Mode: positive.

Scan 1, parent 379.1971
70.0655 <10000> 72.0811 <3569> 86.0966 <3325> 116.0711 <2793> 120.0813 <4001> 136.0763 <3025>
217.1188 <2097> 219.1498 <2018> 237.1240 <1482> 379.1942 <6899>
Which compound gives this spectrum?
Fragments with one fitting formula: 136.0763 C8H10NO+, 120.0813 C8H10N+, 116.0711 C5H10NO2+, 86.0966 C5H12N+, 72.0811 C4H10N+, 70.0655 C4H8N+. Eluted at 57 s.

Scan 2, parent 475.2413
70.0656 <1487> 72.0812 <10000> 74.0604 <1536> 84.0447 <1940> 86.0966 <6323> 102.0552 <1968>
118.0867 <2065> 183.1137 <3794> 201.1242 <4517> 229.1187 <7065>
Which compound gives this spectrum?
Fragments with one fitting formula: 118.0867 C5H12NO2+, 102.0552 C4H8NO2+, 86.0966 C5H12N+, 84.0447 C4H6NO+, 74.0604 C3H8NO+, 72.0812 C4H10N+, 70.0656 C4H8N+. Eluted at 76 s.

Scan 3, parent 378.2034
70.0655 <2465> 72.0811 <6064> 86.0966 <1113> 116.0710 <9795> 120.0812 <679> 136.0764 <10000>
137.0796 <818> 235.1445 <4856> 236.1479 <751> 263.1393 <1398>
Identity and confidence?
[M+H]+ of C19H27N3O5; a weak lead is Tyr-Val-Pro, CC(C)C(NC(=O)C(N)Cc1ccc(O)cc1)C(=O)N1CCCC1C(=O)O or something close to it. Confidence 0.52. Eluted at 89 s.
Structure candidates for C19H27N3O5 [M+H]+, most likely first: Val-Tyr-Pro, CC(C)C(N)C(=O)NC(Cc1ccc(O)cc1)C(=O)N1CCCC1C(=O)O (27%); Tyr-Val-Pro, CC(C)C(NC(=O)C(N)Cc1ccc(O)cc1)C(=O)N1CCCC1C(=O)O (20%); other (53%)
Annotated peaks: m/z 70.0655 C4H8N+; m/z 72.0811 C4H10N+; m/z 86.0966 C5H12N+; m/z 116.0710 C5H10NO2+; m/z 120.0812 C8H10N+; m/z 136.0764 C8H10NO+; m/z 235.1445 C13H19N2O2+; m/z 263.1393 C14H19N2O3+

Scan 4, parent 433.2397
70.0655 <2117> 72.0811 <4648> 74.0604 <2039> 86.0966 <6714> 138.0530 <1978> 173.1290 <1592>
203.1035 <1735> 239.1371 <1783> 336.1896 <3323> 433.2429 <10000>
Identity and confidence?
Fragments with one fitting formula: 173.1290 C8H17N2O2+, 86.0966 C5H12N+, 74.0604 C3H8NO+, 72.0811 C4H10N+, 70.0655 C4H8N+. Eluted at 90 s.

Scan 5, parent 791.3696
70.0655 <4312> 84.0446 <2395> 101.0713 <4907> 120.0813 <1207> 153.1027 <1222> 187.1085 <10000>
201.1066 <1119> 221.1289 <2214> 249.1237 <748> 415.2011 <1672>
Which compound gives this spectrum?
Fragments with one fitting formula: 153.1027 C8H13N2O+, 120.0813 C8H10N+, 101.0713 C4H9N2O+, 84.0446 C4H6NO+, 70.0655 C4H8N+. Eluted at 138 s.

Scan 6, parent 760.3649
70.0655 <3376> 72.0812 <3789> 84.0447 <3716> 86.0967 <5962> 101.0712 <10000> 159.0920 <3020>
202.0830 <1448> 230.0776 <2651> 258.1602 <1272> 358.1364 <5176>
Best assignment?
C34H50N9O11+; most likely C34H49N9O11 as [M+H]+. No structure assigned. Class: Polypeptides. A better scan would help confirm this. Confidence 0.85. Eluted at 158 s.
Structure candidates for C34H49N9O11 [M+H]+, most likely first: CC(C)C(NC(=O)C(NC(=O)C(Cc1c[nH]c2ccccc12)NC(=O)C(CCC(N)=O)NC(=O)C(CC(=O)O)NC(=O)C(N)CC(N)=O)C(C)C)C(=O)O (in silico) (16%); other (84%)
Annotated peaks: m/z 70.0655 C4H8N+; m/z 72.0812 C4H10N+; m/z 84.0447 C4H6NO+; m/z 86.0967 C5H12N+; m/z 101.0712 C4H9N2O+; m/z 159.0920 C10H11N2+; m/z 202.0830 C7H12N3O4+; m/z 230.0776 C8H12N3O5+; m/z 258.1602 C15H20N3O+

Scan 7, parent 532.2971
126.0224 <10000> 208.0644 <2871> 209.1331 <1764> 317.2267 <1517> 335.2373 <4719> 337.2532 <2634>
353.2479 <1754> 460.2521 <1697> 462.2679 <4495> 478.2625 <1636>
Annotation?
C26H46NO8S+; most likely C26H45NO8S as [M+H]+. No structure assigned. Class: Steroids and steroid derivatives. Confidence 0.88. Eluted at 166 s.
Structure candidates for C26H45NO8S [M+H]+, most likely first: CC(CCC(=O)NCCS(=O)(=O)O)C1CCC2(O)C3C(O)CC4CC(O)CC(O)C4(C)C3CCC12C (6%); CC(CCC(=O)NCCS(=O)(=O)O)C1CCC2C3C(O)C(O)C4CC(O)CCC4(C)C3CC(O)C12C (in silico) (5%); CC(CCC(=O)NCCS(=O)(=O)O)C1CCC2C3C(O)CC4C(O)C(O)CCC4(C)C3CC(O)C12C (3%); other (86%)
Annotated peaks: m/z 126.0224 C2H8NO3S+; m/z 208.0644 C7H14NO4S+; m/z 209.1331 C16H17+; m/z 317.2267 C24H29+; m/z 335.2373 C24H31O+; m/z 337.2532 C24H33O+; m/z 353.2479 C24H33O2+; m/z 460.2521 C26H38NO4S+ loss of H8O4; m/z 478.2625 C26H40NO5S+ loss of 3 H2O

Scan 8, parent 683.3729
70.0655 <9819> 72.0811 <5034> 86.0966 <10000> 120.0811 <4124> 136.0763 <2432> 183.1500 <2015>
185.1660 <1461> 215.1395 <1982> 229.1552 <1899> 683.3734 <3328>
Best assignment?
C33H52N6NaO8+; most likely C33H52N6O8 as [M+Na]+. No structure assigned. Class: Polypeptides. Another ion of the same compound would help confirm this. Confidence 0.86. Eluted at 167 s.
Annotated peaks: m/z 70.0655 C4H8N+; m/z 72.0811 C4H10N+; m/z 86.0966 C5H12N+; m/z 120.0811 C8H10N+; m/z 136.0763 C8H10NO+; m/z 183.1500 C10H19N2O+; m/z 185.1660 C10H21N2O+; m/z 215.1395 C10H19N2O3+; m/z 229.1552 C11H21N2O3+; m/z 683.3734 C33H52N6NaO8+ precursor

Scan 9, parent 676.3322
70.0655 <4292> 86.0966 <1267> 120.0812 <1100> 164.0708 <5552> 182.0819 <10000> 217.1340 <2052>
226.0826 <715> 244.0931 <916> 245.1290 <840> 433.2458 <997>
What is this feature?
Fragments with one fitting formula: 120.0812 C8H10N+, 86.0966 C5H12N+, 70.0655 C4H8N+. Eluted at 169 s.

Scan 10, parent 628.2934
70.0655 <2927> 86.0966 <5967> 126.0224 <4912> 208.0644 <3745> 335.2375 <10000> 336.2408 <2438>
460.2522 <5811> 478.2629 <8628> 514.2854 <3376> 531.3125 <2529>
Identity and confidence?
Ion formula probably C26H50N3O10S2+. Another ion of the same compound would help confirm this. Confidence 0.84. Eluted at 173 s.
Annotated peaks: m/z 70.0655 C4H8N+; m/z 86.0966 C5H12N+; m/z 126.0224 C2H8NO3S+; m/z 208.0644 C7H14NO4S+; m/z 460.2522 C18H42N3O6S2+; m/z 531.3125 C26H47N2O7S+ loss of H3NO3S

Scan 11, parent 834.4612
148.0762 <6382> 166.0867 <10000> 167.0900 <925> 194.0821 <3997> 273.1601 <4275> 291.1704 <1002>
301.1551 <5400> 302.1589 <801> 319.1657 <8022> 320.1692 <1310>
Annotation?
Ion formula probably C40H64N7O12+. Another ion of the same compound would help confirm this. Confidence 0.57. Eluted at 177 s.
Annotated peaks: m/z 148.0762 C9H10NO+; m/z 166.0867 C9H12NO2+; m/z 194.0821 C10H12NO3+; m/z 273.1601 C16H21N2O2+; m/z 291.1704 C16H23N2O3+; m/z 301.1551 C17H21N2O3+; m/z 319.1657 C17H23N2O4+

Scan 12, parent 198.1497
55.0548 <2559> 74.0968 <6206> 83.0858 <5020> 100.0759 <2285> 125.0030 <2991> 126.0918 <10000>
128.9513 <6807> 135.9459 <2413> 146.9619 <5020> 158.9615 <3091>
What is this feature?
Ion formula probably C11H20NO2+. The call may need more than this one scan. Much of the strong signal is not assigned to this ion. Eluted at 179 s.

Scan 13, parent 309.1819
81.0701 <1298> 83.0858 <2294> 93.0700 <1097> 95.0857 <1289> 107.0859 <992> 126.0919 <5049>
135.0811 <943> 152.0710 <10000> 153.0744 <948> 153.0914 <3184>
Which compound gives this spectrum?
Fragments with one fitting formula: 152.0710 C8H10NO2+, 135.0811 C9H11O+, 126.0919 C7H12NO+, 107.0859 C8H11+, 95.0857 C7H11+, 93.0700 C7H9+, 83.0858 C6H11+, 81.0701 C6H9+. Formula candidates: C16H25N2O4+, score 0.23. Eluted at 184 s.

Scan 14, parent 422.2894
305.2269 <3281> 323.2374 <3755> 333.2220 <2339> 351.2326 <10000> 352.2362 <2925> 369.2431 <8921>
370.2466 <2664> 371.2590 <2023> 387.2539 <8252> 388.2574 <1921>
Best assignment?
[M+NH4]+ of C24H36O5; a weak lead is 3a-7,12-diketo-cholanic-acid, CC(CCC(=O)O)C1CCC2C3C(=O)CC4CC(O)CCC4(C)C3CC(=O)C12C or something close to it. Class: Steroids and steroid derivatives. Confidence 0.65. Eluted at 224 s.
Structure candidates for C24H36O5 [M+NH4]+, most likely first: 3a-7,12-diketo-cholanic-acid, CC(CCC(=O)O)C1CCC2C3C(=O)CC4CC(O)CCC4(C)C3CC(=O)C12C (34%); 3alpha-Hydroxy-1,7-dioxo-5beta-cholan-24-oic Acid, CC(CCC(=O)O)C1CCC2C3C(=O)CC4CC(O)CC(=O)C4(C)C3CCC12C (5%); CC(CCC(=O)O)C1CCC2C3CC(=O)C4CC(=O)CCC4(C)C3CC(O)C12C (3%); other (58%)
Annotated peaks: m/z 305.2269 C23H29+; m/z 323.2374 C23H31O+ loss of CH9NO4; m/z 333.2220 C24H29O+ loss of H11NO4; m/z 351.2326 C24H31O2+ loss of H9NO3; m/z 369.2431 C24H33O3+ loss of 2 H2O + NH3; m/z 387.2539 C24H35O4+ loss of H2O + NH3

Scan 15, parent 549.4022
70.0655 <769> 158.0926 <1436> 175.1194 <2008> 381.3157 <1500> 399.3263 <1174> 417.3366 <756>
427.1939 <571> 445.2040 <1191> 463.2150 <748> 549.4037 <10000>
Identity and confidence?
Ion formula probably C30H53N4O5+. Confidence 0.61. Eluted at 232 s.
Structure candidates for C30H52N4O5 [M+H]+, most likely first: Arg-DCA, CC(CCC(=O)NC(CCCNC(=N)N)C(=O)O)C1CCC2C3CCC4CC(O)CCC4(C)C3CC(O)C12C (16%); Arg-HDCA, CC(CCC(=O)NC(CCCNC(=N)N)C(=O)O)C1CCC2C3CC(O)C4CC(O)CCC4(C)C3CCC12C (in silico) (7%); Arg-UDCA, CC(CCC(=O)NC(CCCNC(=N)N)C(=O)O)C1CCC2C3C(O)CC4CC(O)CCC4(C)C3CCC12C (6%); other (71%)
Annotated peaks: m/z 70.0655 C4H8N+; m/z 158.0926 C6H12N3O2+; m/z 175.1194 C6H15N4O2+; m/z 381.3157 C27H41O+; m/z 399.3263 C27H43O2+; m/z 417.3366 C27H45O3+; m/z 549.4037 C30H53N4O5+ precursor

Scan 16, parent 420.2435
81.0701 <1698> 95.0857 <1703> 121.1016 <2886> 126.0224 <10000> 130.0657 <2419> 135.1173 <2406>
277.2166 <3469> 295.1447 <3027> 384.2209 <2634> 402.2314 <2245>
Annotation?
C20H38NO6S+; most likely C20H37NO6S as [M+H]+. No structure assigned. Confidence 0.82. Eluted at 258 s.
Annotated peaks: m/z 81.0701 C6H9+; m/z 95.0857 C7H11+; m/z 121.1016 C9H13+; m/z 126.0224 C2H8NO3S+; m/z 130.0657 C9H8N+; m/z 135.1173 C10H15+; m/z 277.2166 C18H29O2+; m/z 384.2209 C20H34NO4S+ loss of 2 H2O; m/z 402.2314 C20H36NO5S+ loss of H2O

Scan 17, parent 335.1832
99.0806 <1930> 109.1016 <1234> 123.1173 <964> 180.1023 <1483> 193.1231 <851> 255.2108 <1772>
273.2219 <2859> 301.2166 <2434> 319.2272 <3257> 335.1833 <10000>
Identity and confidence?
Ion formula probably C17H28NaO5+. Confidence 0.50. Eluted at 262 s.
Annotated peaks: m/z 99.0806 C6H11O+; m/z 109.1016 C8H13+; m/z 123.1173 C9H15+; m/z 193.1231 C12H17O2+; m/z 335.1833 C17H28NaO5+ precursor

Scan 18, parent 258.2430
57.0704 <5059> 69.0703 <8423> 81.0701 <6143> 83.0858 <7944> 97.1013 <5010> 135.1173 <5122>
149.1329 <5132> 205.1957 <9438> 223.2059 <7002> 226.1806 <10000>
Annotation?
The ion is C15H32NO2+. Class: Fatty Acyls. Confidence 0.99. Eluted at 267 s.
Annotated peaks: m/z 57.0704 C4H9+; m/z 69.0703 C5H9+; m/z 81.0701 C6H9+; m/z 83.0858 C6H11+; m/z 97.1013 C7H13+; m/z 135.1173 C10H15+; m/z 205.1957 C15H25+ loss of 2 H2O + NH3; m/z 223.2059 C15H27O+ loss of H2O + NH3

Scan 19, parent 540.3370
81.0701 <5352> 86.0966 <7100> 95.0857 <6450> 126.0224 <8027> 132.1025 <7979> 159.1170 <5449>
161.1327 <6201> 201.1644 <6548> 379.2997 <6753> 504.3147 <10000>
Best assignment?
Ion formula probably C29H50NO6S+. Class: Steroids and steroid derivatives. Confidence 0.78. Eluted at 268 s.
Annotated peaks: m/z 81.0701 C6H9+; m/z 86.0966 C5H12N+; m/z 95.0857 C7H11+; m/z 126.0224 C2H8NO3S+; m/z 132.1025 C6H14NO2+; m/z 159.1170 C12H15+; m/z 161.1327 C12H17+; m/z 201.1644 C15H21+; m/z 379.2997 C27H39O+; m/z 504.3147 C29H46NO4S+ loss of 2 H2O

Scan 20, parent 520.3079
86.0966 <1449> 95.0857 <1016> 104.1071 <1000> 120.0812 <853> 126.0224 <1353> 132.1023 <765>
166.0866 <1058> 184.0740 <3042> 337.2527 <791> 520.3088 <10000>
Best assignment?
Fragments with one fitting formula: 132.1023 C6H14NO2+, 120.0812 C8H10N+, 104.1071 C5H14NO+, 95.0857 C7H11+, 86.0966 C5H12N+. Formula candidates: C29H46NO5S+, score 0.29. Eluted at 274 s.

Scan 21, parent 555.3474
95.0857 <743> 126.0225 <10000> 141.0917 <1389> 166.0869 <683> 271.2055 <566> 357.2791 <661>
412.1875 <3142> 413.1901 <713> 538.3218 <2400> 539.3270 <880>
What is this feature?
C29H51N2O6S+; most likely C29H47NO6S as [M+NH4]+. No structure assigned. Confidence 0.74. Eluted at 285 s.
Annotated peaks: m/z 95.0857 C7H11+; m/z 126.0225 C2H8NO3S+; m/z 141.0917 C8H13O2+; m/z 166.0869 C9H12NO2+; m/z 271.2055 C19H27O+; m/z 357.2791 C24H37O2+; m/z 538.3218 C29H48NO6S+ loss of NH3

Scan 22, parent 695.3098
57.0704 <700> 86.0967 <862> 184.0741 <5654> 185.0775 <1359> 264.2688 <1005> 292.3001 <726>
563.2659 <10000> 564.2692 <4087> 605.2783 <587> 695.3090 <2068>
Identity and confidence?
Precursor loses C5H8O4 to 563.2659. Fragments with one fitting formula: 86.0967 C5H12N+, 57.0704 C4H9+. Eluted at 330 s.

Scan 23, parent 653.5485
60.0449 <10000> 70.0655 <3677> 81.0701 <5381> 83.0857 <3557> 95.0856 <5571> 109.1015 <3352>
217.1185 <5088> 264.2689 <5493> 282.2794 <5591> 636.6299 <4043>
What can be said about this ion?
Fragments with one fitting formula: 109.1015 C8H13+, 95.0856 C7H11+, 83.0857 C6H11+, 81.0701 C6H9+, 70.0655 C4H8N+, 60.0449 C2H6NO+. Formula candidates: C38H73N2O6+, score 0.24. Eluted at 348 s.

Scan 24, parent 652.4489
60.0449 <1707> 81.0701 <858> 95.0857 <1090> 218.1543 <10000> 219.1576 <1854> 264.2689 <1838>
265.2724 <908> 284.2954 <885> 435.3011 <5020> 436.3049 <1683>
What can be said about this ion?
Fragments with one fitting formula: 95.0857 C7H11+, 81.0701 C6H9+, 60.0449 C2H6NO+. Eluted at 361 s.

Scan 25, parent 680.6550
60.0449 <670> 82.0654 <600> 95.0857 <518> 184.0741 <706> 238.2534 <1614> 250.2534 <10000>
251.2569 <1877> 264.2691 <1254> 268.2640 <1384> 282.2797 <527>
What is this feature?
C43H86NO4+; most likely C43H85NO4 as [M+H]+. No structure assigned. Confidence 0.80. Eluted at 450 s.
Annotated peaks: m/z 60.0449 C2H6NO+; m/z 82.0654 C5H8N+; m/z 95.0857 C7H11+; m/z 238.2534 C16H32N+; m/z 250.2534 C17H32N+; m/z 264.2691 C18H34N+; m/z 268.2640 C17H34NO+; m/z 282.2797 C18H36NO+

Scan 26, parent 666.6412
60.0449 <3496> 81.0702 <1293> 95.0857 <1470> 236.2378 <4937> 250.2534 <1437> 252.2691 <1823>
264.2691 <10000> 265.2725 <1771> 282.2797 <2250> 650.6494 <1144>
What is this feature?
C42H84NO4+; most likely C42H83NO4 as [M+H]+. No structure assigned. Confidence 0.99. Eluted at 452 s.
Annotated peaks: m/z 60.0449 C2H6NO+; m/z 81.0702 C6H9+; m/z 95.0857 C7H11+; m/z 236.2378 C16H30N+; m/z 250.2534 C17H32N+; m/z 252.2691 C17H34N+; m/z 264.2691 C18H34N+; m/z 282.2797 C18H36NO+

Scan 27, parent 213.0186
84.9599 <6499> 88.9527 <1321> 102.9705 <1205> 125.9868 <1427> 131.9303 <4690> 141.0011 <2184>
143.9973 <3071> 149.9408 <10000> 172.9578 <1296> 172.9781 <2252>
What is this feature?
Reads as inorganic or metal-containing ion. Confidence 0.80. Eluted at 540 s.

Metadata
Organism or sample type: Mus musculus
Mass spectrometer: Q-Exactive
Sample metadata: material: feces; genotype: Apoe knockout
Study: ApoEKO IHC mousegut
MassIVE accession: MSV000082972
